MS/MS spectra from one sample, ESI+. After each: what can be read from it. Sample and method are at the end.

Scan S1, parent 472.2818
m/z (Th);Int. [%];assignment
70.0659;28;C4H8N+
72.0816;95;C4H10N+
84.0450;9;C4H6NO+
84.0815;16;C5H10N+
86.0971;53;C5H12N+
100.0763;5;C5H10NO+
101.0719;3;
102.0556;3;
107.0498;9;C7H7O+
110.0722;5;C5H8N3+
112.1124;7;C7H14N+
116.0712;6;C5H10NO2+
120.0812;9;C8H10N+
129.1029;15;C6H13N2O+
130.0870;4;
136.0762;8;C8H10NO+
137.0599;20;C8H9O2+
149.0608;5;C9H9O2+
179.0712;7;C10H11O3+
180.1017;4;C10H14NO2+
205.1347;10;C12H17N2O+
206.1179;64;C12H16NO2+
220.1341;7;C13H18NO2+
227.1028;3;
235.1454;15;C13H19N2O2+
236.1284;89;C13H18NO3+
236.1520;5;
250.1445;5;C14H20NO3+
276.2088;4;C16H26N3O+
277.1917;9;C16H25N2O2+
294.2188;4;
306.2188;11;C17H28N3O2+
307.2017;4;C17H27N2O3+
324.2281;4;
455.2557;15;C26H35N2O5+
472.2818;100;C26H38N3O5+ precursor
ID: Ion C26H38N3O5+, likely [M+H]+ of C26H37N3O5; structure open. A better scan would help confirm this. Estimated probability 0.83. Observed at 2.6 min.
Structure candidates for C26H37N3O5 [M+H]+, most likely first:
COc1cc(CCC(=O)NCCCN(CCCCN)C(=O)CCc2ccc(O)cc2)ccc1O (in silico), p=0.10
COc1cc(CCC(=O)N(CCCCN)CCCNC(=O)CCc2ccc(O)cc2)ccc1O (in silico), p=0.04
something else, p=0.86

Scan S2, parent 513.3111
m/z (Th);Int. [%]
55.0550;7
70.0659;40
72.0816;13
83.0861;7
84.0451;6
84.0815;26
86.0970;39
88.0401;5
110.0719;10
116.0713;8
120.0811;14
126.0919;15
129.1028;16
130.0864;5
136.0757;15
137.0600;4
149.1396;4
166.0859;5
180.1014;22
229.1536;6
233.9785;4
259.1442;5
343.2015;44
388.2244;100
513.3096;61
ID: Low-mass fragments fit 130.0864 C6H12NO2+, 129.1028 C6H13N2O+, 126.0919 C7H12NO+, 120.0811 C8H10N+, 116.0713 C5H10NO2+, 110.0719 C5H8N3+, 86.0970 C5H12N+, 84.0815 C5H10N+, 84.0451 C4H6NO+, 83.0861 C6H11+, 72.0816 C4H10N+, 70.0659 C4H8N+, 55.0550 C4H7+. Commonly read as 86.0970 (leucine or isoleucine immonium), 84.0815 (lysine or pipecolate immonium), 70.0659 (proline immonium), though other structures fit. Observed at 2.8 min.

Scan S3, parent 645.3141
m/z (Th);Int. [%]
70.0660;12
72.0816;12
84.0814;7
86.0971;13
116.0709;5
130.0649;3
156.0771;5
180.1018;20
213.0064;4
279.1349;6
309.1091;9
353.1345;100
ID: Low-mass fragments fit 86.0971 C5H12N+, 84.0814 C5H10N+, 72.0816 C4H10N+, 70.0660 C4H8N+. Observed at 2.6 min.

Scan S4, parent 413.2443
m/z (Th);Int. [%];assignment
55.0550;6;C4H7+
70.0659;27;C4H8N+
72.0815;10;C4H10N+
72.9732;3;
74.0607;4;
83.0862;13;C6H11+
84.0816;21;C5H10N+
86.0970;26;C5H12N+
107.0494;33;C7H7O+
107.8854;4;
110.0716;7;
116.0711;5;C5H10NO2+
119.1171;4;
120.0809;6;C8H10N+
122.0964;19;C8H12N+
126.0916;14;C7H12NO+
129.1023;8;C6H13N2O+
130.0856;4;
136.0759;7;C8H10NO+
137.0791;4;
143.1184;6;C7H15N2O+
164.1075;11;C10H14NO+
166.0876;4;
168.1025;5;C9H14NO2+
175.0867;4;
180.1015;7;C10H14NO2+
182.0829;3;
182.1177;100;C10H16NO2+
247.1811;21;C15H23N2O+
276.8751;4;
289.1913;10;C17H25N2O2+
307.2015;50;C17H27N2O3+
395.2066;5;
ID: Tentative composition C24H33N2O4+. Estimated probability 0.65. Observed at 2.9 min.

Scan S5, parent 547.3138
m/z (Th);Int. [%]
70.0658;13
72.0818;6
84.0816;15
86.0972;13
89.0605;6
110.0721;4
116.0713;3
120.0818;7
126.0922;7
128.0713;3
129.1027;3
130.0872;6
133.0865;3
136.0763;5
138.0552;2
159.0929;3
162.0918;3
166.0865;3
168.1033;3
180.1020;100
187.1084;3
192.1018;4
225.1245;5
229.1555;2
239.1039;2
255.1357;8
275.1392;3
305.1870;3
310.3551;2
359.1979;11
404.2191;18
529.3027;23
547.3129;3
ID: Formula candidates: C28H43N4O7+ (score 0.23, explains 96%). Low-mass fragments fit 130.0872 C6H12NO2+, 126.0922 C7H12NO+, 120.0818 C8H10N+, 89.0605 C4H9O2+, 86.0972 C5H12N+, 84.0816 C5H10N+, 70.0658 C4H8N+. Observed at 2.9 min.

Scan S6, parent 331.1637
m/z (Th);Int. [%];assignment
55.0550;5;C4H7+
56.0503;1;C3H6N+
70.0660;5;C4H8N+
72.0816;3;C4H10N+
83.0862;6;C6H11+
84.0449;2;C4H6NO+
84.0815;13;C5H10N+
86.0970;4;C5H12N+
107.0495;3;C7H7O+
110.0718;3;
116.0711;3;C5H10NO2+
119.8676;2;
120.0810;3;C8H10N+
123.0444;4;C7H7O2+
126.0916;7;C7H12NO+
127.1256;2;
129.1019;2;C6H13N2O+
130.0863;3;C6H12NO2+
134.0972;2;C9H12N+
137.0604;3;C8H9O2+
149.0600;22;C9H9O2+
168.1025;4;C9H14NO2+
180.1024;4;C10H14NO2+
206.0793;2;C9H13NNaO3+
206.1178;4;C12H16NO2+
211.0755;2;C14H11O2+
271.0969;15;
273.8047;2;
281.0815;8;
285.1241;2;
295.0975;5;
298.0841;4;
313.1074;23;
331.1633;100;C16H24N2NaO4+ precursor
ID: Tentative composition C16H24N2NaO4+. This ion alone may not settle the call. Estimated probability 0.88. Observed at 2.9 min.

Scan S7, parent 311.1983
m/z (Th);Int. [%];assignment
55.0550;6;C4H7+
56.0503;3;C3H6N+
70.0659;15;C4H8N+
72.0816;13;C4H10N+
83.0862;3;C6H11+
84.0816;26;C5H10N+
85.0847;2;
86.0971;18;C5H12N+
107.0495;5;C7H7O+
110.0716;6;
111.0922;4;C6H11N2+
116.0714;4;C5H10NO2+
120.0813;16;C8H10N+
129.1025;10;C6H13N2O+
130.0867;3;C6H12NO2+
134.0968;3;C9H12N+
136.0762;5;C8H10NO+
188.0718;3;
211.1445;5;C11H19N2O2+
247.1437;2;
256.1737;3;
265.1816;5;
311.1971;100;C16H27N2O4+ precursor
ID: Tentative composition C16H27N2O4+. This spectrum alone may not be enough to confirm it. Estimated probability 0.50. Observed at 2.5 min.

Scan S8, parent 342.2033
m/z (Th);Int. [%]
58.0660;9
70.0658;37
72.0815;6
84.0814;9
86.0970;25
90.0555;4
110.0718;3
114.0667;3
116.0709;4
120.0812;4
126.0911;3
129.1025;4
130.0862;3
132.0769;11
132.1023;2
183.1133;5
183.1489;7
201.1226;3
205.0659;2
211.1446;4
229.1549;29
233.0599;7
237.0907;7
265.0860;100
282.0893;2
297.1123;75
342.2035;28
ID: Tentative composition C16H28N3O5+. This spectrum alone may not be enough to confirm it. Much of the strong signal is not assigned to this ion. Observed at 2.5 min.

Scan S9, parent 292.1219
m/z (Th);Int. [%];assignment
58.0657;1;
69.0707;4;C5H9+
70.0657;1;
72.0812;1;
84.0814;4;C5H10N+
86.0971;2;C5H12N+
112.1125;3;C7H14N+
114.0919;4;C6H12NO+
114.1282;10;C7H16N+
120.0810;1;
179.0373;46;C9H8ClN2+
247.0997;5;C14H16ClN2+
292.1216;100;C15H19ClN3O+ precursor
ID: Ion C15H19ClN3O+, likely [M+H]+ of C15H18ClN3O; structure open. Estimated probability 0.83. Observed at 2.6 min.
Structure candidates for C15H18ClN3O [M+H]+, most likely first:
CC(CCCNC=O)Nc1ccnc2cc(Cl)ccc12 (in silico), p=0.14
something else, p=0.86

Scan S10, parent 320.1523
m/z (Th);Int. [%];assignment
55.0550;2;C4H7+
69.0708;2;C5H9+
70.0657;4;C4H8N+
72.0813;2;C4H10N+
83.0864;5;C6H11+
84.0814;9;C5H10N+
86.0607;6;C4H8NO+
86.0971;17;C5H12N+
90.9444;1;
108.0811;2;C7H10N+
110.0601;1;C6H8NO+
120.0809;3;C8H10N+
124.0753;3;C7H10NO+
126.0915;7;C7H12NO+
142.1229;8;C8H16NO+
148.0762;1;C9H10NO+
150.0912;1;C9H12NO+
164.0709;2;
168.1022;3;
179.0373;27;C9H8ClN2+
180.1023;3;
194.1166;2;
195.1131;2;
195.9143;1;
196.0952;1;
258.1682;4;
302.1563;4;
320.1522;100;C17H23ClN3O+ precursor
ID: Ion C17H23ClN3O+, likely [M+H]+ of C17H22ClN3O; structure open. Estimated probability 0.83. Observed at 2.8 min.
Structure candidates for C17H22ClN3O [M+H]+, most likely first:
CC(=O)NCCCCCCNc1ccnc2cc(Cl)ccc12 (in silico), p=0.14
something else, p=0.86

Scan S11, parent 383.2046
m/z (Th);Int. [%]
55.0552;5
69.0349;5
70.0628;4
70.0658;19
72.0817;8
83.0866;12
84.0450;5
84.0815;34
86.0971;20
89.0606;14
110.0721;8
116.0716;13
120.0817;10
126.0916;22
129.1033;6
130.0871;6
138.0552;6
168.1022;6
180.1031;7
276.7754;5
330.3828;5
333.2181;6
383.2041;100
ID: Low-mass fragments fit 138.0552 C7H8NO2+, 130.0871 C6H12NO2+, 126.0916 C7H12NO+, 120.0817 C8H10N+, 116.0716 C5H10NO2+, 89.0606 C4H9O2+, 86.0971 C5H12N+, 84.0815 C5H10N+, 84.0450 C4H6NO+, 70.0658 C4H8N+. Commonly read as 120.0817 (phenylalanine immonium), 89.0606 (polyethylene glycol unit), 86.0971 (leucine or isoleucine immonium), though other structures fit. Observed at 2.9 min.

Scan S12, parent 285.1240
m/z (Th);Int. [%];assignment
55.0552;17;C4H7+
69.0422;7;
70.0660;8;C4H8N+
82.0662;6;C5H8N+
83.0818;7;
83.0865;25;C6H11+
84.0816;34;C5H10N+
86.0975;8;
96.0987;6;
107.0499;25;C7H7O+
109.9152;6;
110.0719;8;
111.8420;7;
121.0654;20;C8H9O+
126.0921;29;C7H12NO+
133.0651;86;C9H9O+
135.0810;15;C9H11O+
137.0971;8;C9H13O+
138.0529;8;
145.0657;13;C10H9O+
146.9610;8;
147.0805;73;C10H11O+
168.1038;10;
173.0961;58;C12H13O+
191.1075;28;C12H15O2+
215.0834;14;
228.0913;9;
239.1063;52;
243.1128;66;C14H15N2O2+
257.1288;36;C15H17N2O2+
262.0458;8;
267.0745;11;
267.1404;18;
271.0768;10;
285.1242;100;C16H17N2O3+ precursor
ID: Composition C16H17N2O3+; not identified further. A better scan would help confirm this. Estimated probability 0.94. Observed at 2.9 min.

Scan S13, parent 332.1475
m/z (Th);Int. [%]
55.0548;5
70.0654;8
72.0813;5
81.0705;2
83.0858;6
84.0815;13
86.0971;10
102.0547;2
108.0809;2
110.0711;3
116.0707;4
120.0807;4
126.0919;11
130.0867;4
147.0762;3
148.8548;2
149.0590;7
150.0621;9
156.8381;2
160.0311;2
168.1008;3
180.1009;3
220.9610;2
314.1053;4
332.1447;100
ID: Low-mass fragments fit 130.0867 C6H12NO2+, 126.0919 C7H12NO+, 120.0807 C8H10N+, 116.0707 C5H10NO2+, 110.0711 C5H8N3+, 108.0809 C7H10N+, 102.0547 C4H8NO2+, 86.0971 C5H12N+, 84.0815 C5H10N+, 83.0858 C6H11+, 81.0705 C6H9+, 72.0813 C4H10N+, 70.0654 C4H8N+, 55.0548 C4H7+. Commonly read as 120.0807 (phenylalanine immonium), 110.0711 (histidine immonium), 86.0971 (leucine or isoleucine immonium), though other structures fit. Observed at 2.8 min.

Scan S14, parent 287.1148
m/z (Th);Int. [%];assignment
70.0659;9;C4H8N+
71.9019;2;
72.0814;6;C4H10N+
83.0861;3;C6H11+
84.0451;3;C4H6NO+
84.0815;12;C5H10N+
86.0970;16;
98.0608;3;C5H8NO+
107.0502;3;C7H7O+
114.0915;2;
120.0807;5;C8H10N+
129.1026;5;
152.0705;4;C8H10NO2+
172.0876;9;C10H10N3+
173.1081;6;C11H13N2+
186.0900;2;
216.0774;5;C11H10N3O2+
241.0978;6;
243.0875;28;C12H11N4O2+
244.1089;9;C13H14N3O2+
259.1092;2;
269.1017;5;
287.1141;100;C14H15N4O3+ precursor
ID: Likely 10-(2-hydroxyethyl)-7,8-dimethylbenzo[g]pteridine-2,4-dione, Cc1cc2nc3c(=O)[nH]c(=O)nc-3n(CCO)c2cc1C (C14H14N4O3, [M+H]+). Class: Pteridines and derivatives. Estimated probability 0.73. Observed at 2.5 min.
Structure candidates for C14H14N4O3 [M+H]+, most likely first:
10-(2-hydroxyethyl)-7,8-dimethylbenzo[g]pteridine-2,4-dione, Cc1cc2nc3c(=O)[nH]c(=O)nc-3n(CCO)c2cc1C, p=0.73
something else, p=0.27

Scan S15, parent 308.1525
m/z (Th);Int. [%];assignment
55.0552;8;C4H7+
65.0047;3;
69.0708;8;C5H9+
70.0659;22;C4H8N+
72.0816;9;C4H10N+
74.0610;7;C3H8NO+
83.0864;6;C6H11+
84.0816;29;C5H10N+
85.9308;3;
86.0972;27;C5H12N+
104.0539;3;
107.0496;4;C7H7O+
110.0717;3;
120.0820;7;C8H10N+
122.0971;7;C8H12N+
124.0761;4;C7H10NO+
126.0919;13;C7H12NO+
129.1026;7;C6H13N2O+
130.0862;6;
130.1230;80;C7H16NO+
136.0761;4;C8H10NO+
148.1120;4;C10H14N+
163.1244;4;
179.0373;59;C9H8ClN2+
180.1020;5;
182.0817;5;
182.1181;7;
183.1232;5;
247.1004;37;C14H16ClN2+
248.0924;4;
248.1863;5;
308.1536;100;C16H23ClN3O+ precursor
ID: Tentatively Cletoquine, CC(CCCNCCO)Nc1ccnc2cc(Cl)ccc12 (C16H22ClN3O, [M+H]+). Estimated probability 0.65. Observed at 2.6 min.
Structure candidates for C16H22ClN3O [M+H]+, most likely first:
Cletoquine, CC(CCCNCCO)Nc1ccnc2cc(Cl)ccc12, p=0.65
something else, p=0.35

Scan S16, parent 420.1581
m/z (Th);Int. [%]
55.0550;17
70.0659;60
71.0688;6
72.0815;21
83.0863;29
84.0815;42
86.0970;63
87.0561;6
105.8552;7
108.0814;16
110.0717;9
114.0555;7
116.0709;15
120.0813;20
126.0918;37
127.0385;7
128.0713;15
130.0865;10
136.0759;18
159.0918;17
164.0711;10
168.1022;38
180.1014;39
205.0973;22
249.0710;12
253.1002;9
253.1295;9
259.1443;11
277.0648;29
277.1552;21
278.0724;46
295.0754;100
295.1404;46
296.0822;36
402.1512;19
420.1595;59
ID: Formula candidates: C20H26N3O5S+ (score 0.13, explains 91%). Low-mass fragments fit 159.0918 C10H11N2+, 136.0759 C8H10NO+, 130.0865 C6H12NO2+, 128.0713 C6H10NO2+, 126.0918 C7H12NO+, 120.0813 C8H10N+, 116.0709 C5H10NO2+, 114.0555 C5H8NO2+, 110.0717 C5H8N3+, 108.0814 C7H10N+, 87.0561 C3H7N2O+, 86.0970 C5H12N+, 84.0815 C5H10N+, 83.0863 C6H11+, 72.0815 C4H10N+, 70.0659 C4H8N+, 55.0550 C4H7+. Commonly read as 159.0918 (tryptophan immonium), 136.0759 (tyrosine immonium), 120.0813 (phenylalanine immonium), though other structures fit. Observed at 2.9 min.

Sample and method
Sample origin: Homo sapiens
MS platform: Q Exactive
Sample metadata: material: feces; extract: methanol-water (1:1); treatment: anti-inflammatory diet; clinical group: rheumatoid arthritis; time: visit T1; method: C18 reverse phase, ESI positive, Q Exactive
Study: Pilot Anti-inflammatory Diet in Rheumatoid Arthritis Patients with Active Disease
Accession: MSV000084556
